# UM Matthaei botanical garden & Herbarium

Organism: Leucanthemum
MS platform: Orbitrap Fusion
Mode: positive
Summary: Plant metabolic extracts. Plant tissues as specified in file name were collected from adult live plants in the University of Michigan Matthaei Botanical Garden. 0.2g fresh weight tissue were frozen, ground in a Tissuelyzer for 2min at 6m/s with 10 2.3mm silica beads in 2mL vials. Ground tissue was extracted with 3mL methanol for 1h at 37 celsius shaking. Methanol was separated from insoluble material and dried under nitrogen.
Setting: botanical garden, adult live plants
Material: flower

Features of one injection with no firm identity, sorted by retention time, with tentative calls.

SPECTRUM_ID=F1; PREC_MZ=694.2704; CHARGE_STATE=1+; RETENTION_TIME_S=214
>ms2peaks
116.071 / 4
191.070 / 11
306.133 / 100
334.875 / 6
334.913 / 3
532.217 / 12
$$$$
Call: Ion formula probably C31H45NNaO15+. This ion alone may not settle the call. Confidence 0.68.
Peak formulas, by exact mass: 116.071: C5H10NO2+; 191.070: C11H11O3+

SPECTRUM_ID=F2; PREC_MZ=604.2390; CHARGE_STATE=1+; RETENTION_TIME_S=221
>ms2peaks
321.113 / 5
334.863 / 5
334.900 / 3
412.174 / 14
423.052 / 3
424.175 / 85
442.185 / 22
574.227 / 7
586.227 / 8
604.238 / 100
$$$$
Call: Ion formula probably C30H38NO12+. Confidence 0.85.
Peak formulas, by exact mass: 321.113: C20H17O4+; 412.174: C23H26NO6+; 424.175: C24H26NO6+; 442.185: C24H28NO7+; 574.227: C29H36NO11+ (CH2O lost); 586.227: C30H36NO11+ (H2O lost); 604.238: precursor

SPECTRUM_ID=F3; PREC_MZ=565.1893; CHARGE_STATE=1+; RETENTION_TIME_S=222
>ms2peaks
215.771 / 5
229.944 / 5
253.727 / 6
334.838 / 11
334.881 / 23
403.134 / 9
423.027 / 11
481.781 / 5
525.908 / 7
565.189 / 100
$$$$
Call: Ion formula probably C25H34NaO13+. This scan alone may not settle the call.
